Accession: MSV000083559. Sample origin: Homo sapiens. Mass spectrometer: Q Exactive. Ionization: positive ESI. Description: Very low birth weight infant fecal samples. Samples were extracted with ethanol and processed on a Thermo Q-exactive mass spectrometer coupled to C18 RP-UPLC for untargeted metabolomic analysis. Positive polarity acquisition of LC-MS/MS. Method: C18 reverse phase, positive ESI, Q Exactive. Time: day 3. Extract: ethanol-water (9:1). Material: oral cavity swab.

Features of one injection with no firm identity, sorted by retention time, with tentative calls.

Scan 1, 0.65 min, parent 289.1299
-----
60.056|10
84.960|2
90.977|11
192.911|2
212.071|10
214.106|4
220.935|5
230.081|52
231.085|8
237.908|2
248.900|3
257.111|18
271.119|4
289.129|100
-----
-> Best ion formula, uncertain: C14H17N4O3+.
Peaks: 289.129 precursor; 271.119 C14H15N4O2+ (H2O lost); 230.081 C13H12NO3+ (CH5N3 lost); 212.071 C13H10NO2+ (CH7N3O lost)

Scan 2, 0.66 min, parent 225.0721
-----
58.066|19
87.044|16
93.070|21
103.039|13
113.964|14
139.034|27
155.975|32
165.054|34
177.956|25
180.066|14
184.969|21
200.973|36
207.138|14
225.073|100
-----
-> Best ion formula, uncertain: C9H14NaO5+. This scan alone may not settle the call.

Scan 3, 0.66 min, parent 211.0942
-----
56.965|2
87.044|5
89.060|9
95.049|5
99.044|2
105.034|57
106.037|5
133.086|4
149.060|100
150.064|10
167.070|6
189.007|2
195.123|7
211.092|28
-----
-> Composition C9H16NaO4+; not identified further. This ion alone may not settle the call.

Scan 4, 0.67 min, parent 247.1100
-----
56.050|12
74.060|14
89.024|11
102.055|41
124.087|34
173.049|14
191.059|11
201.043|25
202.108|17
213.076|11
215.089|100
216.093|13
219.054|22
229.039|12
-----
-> Low-mass fragments fit 102.055 C4H8NO2+, 89.024 C3H5O3+, 74.060 C3H8NO+, 56.050 C3H6N+.

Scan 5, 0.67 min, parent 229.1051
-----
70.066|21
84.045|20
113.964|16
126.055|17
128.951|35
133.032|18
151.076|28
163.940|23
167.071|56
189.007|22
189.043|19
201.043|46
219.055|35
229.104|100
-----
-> Low-mass fragments fit 84.045 C4H6NO+, 70.066 C4H8N+.

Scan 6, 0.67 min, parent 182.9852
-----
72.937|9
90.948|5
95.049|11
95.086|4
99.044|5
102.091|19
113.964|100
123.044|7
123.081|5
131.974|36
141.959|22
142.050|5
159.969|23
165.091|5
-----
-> Likely inorganic or metal-containing ion.

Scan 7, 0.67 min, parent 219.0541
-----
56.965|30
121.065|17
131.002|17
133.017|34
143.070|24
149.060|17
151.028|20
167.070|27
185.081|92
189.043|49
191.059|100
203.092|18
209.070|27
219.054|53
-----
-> Likely calcium adduct ion: CaC7H15O5+. This scan alone may not settle the call.

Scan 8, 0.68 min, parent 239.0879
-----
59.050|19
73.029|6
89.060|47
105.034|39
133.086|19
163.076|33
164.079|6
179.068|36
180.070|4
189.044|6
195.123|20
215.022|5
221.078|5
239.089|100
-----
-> Best ion formula, uncertain: C10H16NaO5+. This scan alone may not settle the call.
Peaks: 239.089 precursor; 221.078 C10H14NaO4+ (H2O lost); 179.068 C8H12NaO3+ (C2H4O2 lost); 163.076 C10H11O2+ (H5NaO3 lost); 133.086 C6H13O3+; 105.034 C7H5O+; 89.060 C4H9O2+; 73.029 C3H5O2+; 59.050 C3H7O+

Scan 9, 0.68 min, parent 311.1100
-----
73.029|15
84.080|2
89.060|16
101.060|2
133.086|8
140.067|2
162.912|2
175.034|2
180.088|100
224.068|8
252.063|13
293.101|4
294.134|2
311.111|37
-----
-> Low-mass fragments fit 89.060 C4H9O2+, 73.029 C3H5O2+. Candidate ion formulas, none certain: C9H20N4O6P+ (94% of fragment height).

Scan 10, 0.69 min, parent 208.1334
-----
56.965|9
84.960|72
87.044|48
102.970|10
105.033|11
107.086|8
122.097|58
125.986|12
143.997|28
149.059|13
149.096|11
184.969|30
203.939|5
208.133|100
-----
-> Best ion formula, uncertain: C12H18NO2+.

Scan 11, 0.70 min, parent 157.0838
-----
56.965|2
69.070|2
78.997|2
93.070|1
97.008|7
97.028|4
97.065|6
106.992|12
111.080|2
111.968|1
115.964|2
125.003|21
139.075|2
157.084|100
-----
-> Best ion formula, uncertain: C6H14NaO3+.

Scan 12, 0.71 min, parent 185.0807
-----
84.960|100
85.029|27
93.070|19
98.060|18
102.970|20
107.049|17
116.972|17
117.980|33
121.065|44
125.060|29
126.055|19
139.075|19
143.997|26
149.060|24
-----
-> Likely formula C9H12O4 ([M+H]+, ion C9H13O4+). Much of the strong signal is not assigned to this ion.

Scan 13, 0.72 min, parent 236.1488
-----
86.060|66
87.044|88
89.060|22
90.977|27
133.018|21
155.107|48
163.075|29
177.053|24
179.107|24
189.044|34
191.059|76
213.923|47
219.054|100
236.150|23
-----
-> Best ion formula, uncertain: C10H22NO5+. Much of the strong signal is not assigned to this ion.

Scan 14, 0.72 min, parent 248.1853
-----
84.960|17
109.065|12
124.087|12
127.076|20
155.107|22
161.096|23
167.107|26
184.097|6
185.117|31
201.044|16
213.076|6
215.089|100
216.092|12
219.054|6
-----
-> Best ion formula, uncertain: C12H26NO4+. This scan alone may not settle the call. Much of the strong signal is not assigned to this ion.

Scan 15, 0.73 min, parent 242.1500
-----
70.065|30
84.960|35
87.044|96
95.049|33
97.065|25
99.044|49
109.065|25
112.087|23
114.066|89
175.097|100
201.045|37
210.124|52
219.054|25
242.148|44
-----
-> Mass differences fit CH4O to 210.124. Low-mass fragments fit 87.044 C4H7O2+, 70.065 C4H8N+.

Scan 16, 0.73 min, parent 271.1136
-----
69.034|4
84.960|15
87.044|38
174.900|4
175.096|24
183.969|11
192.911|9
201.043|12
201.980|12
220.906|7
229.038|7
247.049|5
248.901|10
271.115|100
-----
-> Best ion formula, uncertain: C11H20NaO6+.

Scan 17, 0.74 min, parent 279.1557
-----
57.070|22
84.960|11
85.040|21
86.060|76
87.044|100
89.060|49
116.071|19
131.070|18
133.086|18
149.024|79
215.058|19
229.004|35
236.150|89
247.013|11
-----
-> Mass differences fit HNCO to 236.150. Low-mass fragments fit 116.071 C5H10NO2+, 89.060 C4H9O2+, 87.044 C4H7O2+, 86.060 C4H8NO+, 85.040 C3H5N2O+, 57.070 C4H9+.

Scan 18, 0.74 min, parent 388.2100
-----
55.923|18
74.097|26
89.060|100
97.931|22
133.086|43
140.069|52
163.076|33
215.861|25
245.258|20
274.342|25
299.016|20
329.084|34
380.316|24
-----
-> Best ion formula, uncertain: C22H30NO5+. This scan alone may not settle the call. Much of the strong signal is not assigned to this ion.

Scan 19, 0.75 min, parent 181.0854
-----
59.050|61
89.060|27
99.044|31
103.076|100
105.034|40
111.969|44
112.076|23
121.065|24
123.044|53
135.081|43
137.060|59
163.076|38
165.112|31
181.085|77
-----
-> Composition C10H13O3+; not identified further. This scan alone may not settle the call.
Peaks: 181.085 precursor; 163.076 C10H11O2+ (H2O lost); 137.060 C8H9O2+ (C2H4O lost); 135.081 C9H11O+ (CH2O2 lost); 123.044 C7H7O2+ (C3H6O lost); 121.065 C8H9O+ (C2H4O2 lost); 105.034 C7H5O+ (C3H8O2 lost); 99.044 C5H7O2+ (C5H6O lost); 89.060 C4H9O2+ (C6H4O lost); 59.050 C3H7O+

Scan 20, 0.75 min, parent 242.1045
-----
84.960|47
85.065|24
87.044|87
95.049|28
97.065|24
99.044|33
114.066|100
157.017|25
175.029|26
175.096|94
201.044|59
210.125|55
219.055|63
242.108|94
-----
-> Best ion formula, uncertain: C11H16NO5+. This scan alone may not settle the call.
Peaks: 175.096 C8H15O4+ (C3HNO lost); 99.044 C5H7O2+; 97.065 C6H9O+; 95.049 C6H7O+; 87.044 C4H7O2+; 85.065 C5H9O+

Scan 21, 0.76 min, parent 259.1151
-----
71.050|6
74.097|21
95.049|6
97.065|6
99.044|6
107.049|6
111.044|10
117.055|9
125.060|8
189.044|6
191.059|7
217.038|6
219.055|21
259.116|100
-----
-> Best ion formula, uncertain: C12H19O6+. This scan alone may not settle the call.

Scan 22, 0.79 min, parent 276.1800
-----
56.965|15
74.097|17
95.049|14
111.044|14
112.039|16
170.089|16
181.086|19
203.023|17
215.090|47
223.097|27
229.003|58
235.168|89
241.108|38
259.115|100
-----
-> Best ion formula, uncertain: C13H26NO5+. This ion alone may not settle the call. Much of the strong signal is not assigned to this ion.

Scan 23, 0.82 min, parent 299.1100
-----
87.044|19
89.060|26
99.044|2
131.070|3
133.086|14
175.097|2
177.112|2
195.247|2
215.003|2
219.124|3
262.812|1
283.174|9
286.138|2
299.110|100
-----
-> Best ion formula, uncertain: C12H20NaO7+. This scan alone may not settle the call.
Peaks: 299.110 precursor; 219.124 C10H19O5+ (C2HNaO2 lost); 177.112 C8H17O4+; 175.097 C8H15O4+; 133.086 C6H13O3+; 131.070 C6H11O3+; 99.044 C5H7O2+; 89.060 C4H9O2+; 87.044 C4H7O2+
Ranked candidates for C12H20O7 [M+Na]+: 0.24 Triethyl citrate, CCOC(=O)CC(O)(CC(=O)OCC)C(=O)OCC; 0.03 3R-[3R-(3R-Hydroxybutyryloxy)-butyryloxy)buteric acid, CC(O)CC(=O)OC(C)CC(=O)OC(C)CC(=O)O; 0.73 other

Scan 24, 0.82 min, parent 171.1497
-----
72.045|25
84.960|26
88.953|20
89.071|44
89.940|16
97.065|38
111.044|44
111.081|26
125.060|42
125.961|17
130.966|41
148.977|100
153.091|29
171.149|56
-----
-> Best ion formula, uncertain: C9H19N2O+. This scan alone may not settle the call. Much of the strong signal is not assigned to this ion.

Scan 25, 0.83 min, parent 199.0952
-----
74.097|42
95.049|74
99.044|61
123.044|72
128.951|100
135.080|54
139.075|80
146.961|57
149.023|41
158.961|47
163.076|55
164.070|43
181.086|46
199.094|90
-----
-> Mass differences fit H2O to 181.086, C2H4O2 to 139.075, CH2O2 + H2O to 135.080.

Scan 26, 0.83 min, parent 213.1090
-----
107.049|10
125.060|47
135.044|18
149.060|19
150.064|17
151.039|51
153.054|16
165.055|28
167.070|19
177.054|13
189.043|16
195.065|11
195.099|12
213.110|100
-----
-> Best ion formula, uncertain: C9H18NaO4+. This spectrum alone may not be enough to confirm it. Much of the strong signal is not assigned to this ion.

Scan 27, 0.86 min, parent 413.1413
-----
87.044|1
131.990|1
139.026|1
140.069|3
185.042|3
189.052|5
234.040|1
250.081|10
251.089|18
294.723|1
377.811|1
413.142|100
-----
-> [M+Na]+ of C17H26O10; a weak lead is COc1cc(CC(O)CO)cc(OC)c1OC1OC(CO)C(O)C(O)C1O or something close to it.
Peaks: 413.142 precursor; 251.089 C11H16NaO5+; 189.052 C9H10NaO3+; 185.042 C6H10NaO5+; 87.044 C4H7O2+
Ranked candidates for C17H26O10 [M+Na]+: 0.61 COc1cc(CC(O)CO)cc(OC)c1OC1OC(CO)C(O)C(O)C1O; 0.39 other

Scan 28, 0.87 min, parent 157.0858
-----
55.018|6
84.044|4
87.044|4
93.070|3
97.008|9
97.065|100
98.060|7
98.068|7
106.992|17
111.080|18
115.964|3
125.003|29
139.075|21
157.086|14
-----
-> Likely formula C8H12O3 ([M+H]+, ion C8H13O3+).
Peaks: 157.086 precursor; 139.075 C8H11O2+ (H2O lost); 111.080 C7H11O+ (CH2O2 lost); 97.065 C6H9O+ (C2H4O2 lost); 87.044 C4H7O2+ (C4H6O lost); 55.018 C3H3O+
Ranked candidates for C8H12O3 [M+H]+: 0.14 6-(2-oxopropyl)oxan-2-one, CC(=O)CC1CCCC(=O)O1; 0.08 5-butanoyloxolan-2-one, CCCC(=O)C1CCC(=O)O1; 0.04 3-(3-oxobutyl)oxolan-2-one, CC(=O)CCC1CCOC1=O; 0.74 other

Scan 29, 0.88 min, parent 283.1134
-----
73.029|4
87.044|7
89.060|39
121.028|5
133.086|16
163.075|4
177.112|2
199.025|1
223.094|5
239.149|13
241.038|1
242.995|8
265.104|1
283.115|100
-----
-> Best ion formula, uncertain: C12H20NaO6+.
Peaks: 283.115 precursor; 223.094 C10H16NaO4+ (C2H4O2 lost); 177.112 C8H17O4+; 163.075 C10H11O2+; 133.086 C6H13O3+; 121.028 C7H5O2+; 89.060 C4H9O2+; 87.044 C4H7O2+; 73.029 C3H5O2+
